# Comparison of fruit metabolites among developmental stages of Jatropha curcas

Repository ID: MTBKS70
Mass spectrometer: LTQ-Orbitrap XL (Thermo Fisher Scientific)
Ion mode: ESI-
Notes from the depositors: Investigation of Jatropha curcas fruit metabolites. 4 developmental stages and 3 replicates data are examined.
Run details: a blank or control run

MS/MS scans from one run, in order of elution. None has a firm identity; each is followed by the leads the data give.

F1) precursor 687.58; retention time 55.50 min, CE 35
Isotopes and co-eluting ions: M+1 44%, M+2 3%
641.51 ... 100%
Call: Likely inorganic or metal-containing ion. A better scan would help confirm this. (p = 0.78)

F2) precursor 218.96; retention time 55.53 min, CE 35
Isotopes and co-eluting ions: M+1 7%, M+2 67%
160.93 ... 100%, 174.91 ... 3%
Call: Composition C8H5Cl2O3-; not identified further. A better scan would help confirm this.

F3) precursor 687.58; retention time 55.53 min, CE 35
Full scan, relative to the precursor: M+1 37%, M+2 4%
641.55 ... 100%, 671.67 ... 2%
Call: Likely inorganic or metal-containing ion. A better scan would help confirm this. (p = 0.78)

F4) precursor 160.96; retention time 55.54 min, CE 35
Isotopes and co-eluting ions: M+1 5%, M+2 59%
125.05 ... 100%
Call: Best ion formula, uncertain: C6H3Cl2O-. Possibly formed in the source.

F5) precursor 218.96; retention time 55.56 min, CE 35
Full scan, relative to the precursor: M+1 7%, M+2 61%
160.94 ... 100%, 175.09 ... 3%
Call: Composition C8H5Cl2O3-; not identified further. A better scan would help confirm this.

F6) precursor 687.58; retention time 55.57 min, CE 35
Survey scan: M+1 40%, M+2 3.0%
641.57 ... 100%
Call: Likely inorganic or metal-containing ion. A better scan would help confirm this. (p = 0.78)

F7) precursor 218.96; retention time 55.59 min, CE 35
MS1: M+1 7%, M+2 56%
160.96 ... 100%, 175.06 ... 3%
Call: Composition C8H5Cl2O3-; not identified further. A better scan would help confirm this.

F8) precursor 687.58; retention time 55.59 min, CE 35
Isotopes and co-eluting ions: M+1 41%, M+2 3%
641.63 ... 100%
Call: Likely inorganic or metal-containing ion. A better scan would help confirm this. (p = 0.78)

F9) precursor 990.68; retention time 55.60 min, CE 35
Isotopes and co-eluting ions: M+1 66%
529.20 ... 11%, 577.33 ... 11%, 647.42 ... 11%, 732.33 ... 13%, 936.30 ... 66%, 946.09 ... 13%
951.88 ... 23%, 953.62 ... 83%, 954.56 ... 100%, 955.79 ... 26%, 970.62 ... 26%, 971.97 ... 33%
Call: Best ion formula, uncertain: C56H97NO11P-. A better scan would help confirm this.

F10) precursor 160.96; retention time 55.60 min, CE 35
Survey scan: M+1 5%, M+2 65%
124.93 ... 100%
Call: Best ion formula, uncertain: C6H3Cl2O-. Possibly formed in the source.

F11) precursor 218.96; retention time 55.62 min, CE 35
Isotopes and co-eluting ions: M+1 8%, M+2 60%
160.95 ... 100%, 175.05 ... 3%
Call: [M-H]- of C8H6Cl2O3; best candidate, uncertain: 2,4-Dichlorophenoxyacetic acid, O=C(O)COc1ccc(Cl)cc1Cl.

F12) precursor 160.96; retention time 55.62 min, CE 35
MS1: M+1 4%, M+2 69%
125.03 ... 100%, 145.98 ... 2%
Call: Best ion formula, uncertain: C6H3Cl2O-. Possibly formed in the source.

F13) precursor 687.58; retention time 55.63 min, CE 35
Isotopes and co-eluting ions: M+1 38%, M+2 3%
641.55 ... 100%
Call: Likely inorganic or metal-containing ion. A better scan would help confirm this. (p = 0.78)

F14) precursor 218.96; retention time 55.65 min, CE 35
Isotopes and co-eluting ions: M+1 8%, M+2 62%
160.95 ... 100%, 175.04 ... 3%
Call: Best ion formula, uncertain: C8H5Cl2O3-.

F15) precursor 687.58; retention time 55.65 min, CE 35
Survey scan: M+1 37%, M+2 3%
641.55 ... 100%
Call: Likely inorganic or metal-containing ion. A better scan would help confirm this. (p = 0.78)

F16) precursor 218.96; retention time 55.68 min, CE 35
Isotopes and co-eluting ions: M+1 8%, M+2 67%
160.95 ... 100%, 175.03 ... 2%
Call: Best ion formula, uncertain: C8H5Cl2O3-.

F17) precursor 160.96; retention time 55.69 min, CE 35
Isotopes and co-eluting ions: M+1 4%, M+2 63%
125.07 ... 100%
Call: Best ion formula, uncertain: C6H3Cl2O-. Possibly formed in the source.

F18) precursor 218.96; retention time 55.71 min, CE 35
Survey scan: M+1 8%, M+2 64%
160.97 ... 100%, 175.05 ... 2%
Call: Best ion formula, uncertain: C8H5Cl2O3-.

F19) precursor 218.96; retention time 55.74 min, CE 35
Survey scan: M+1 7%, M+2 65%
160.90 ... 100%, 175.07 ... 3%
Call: Likely inorganic or metal-containing ion. (p = 0.80)
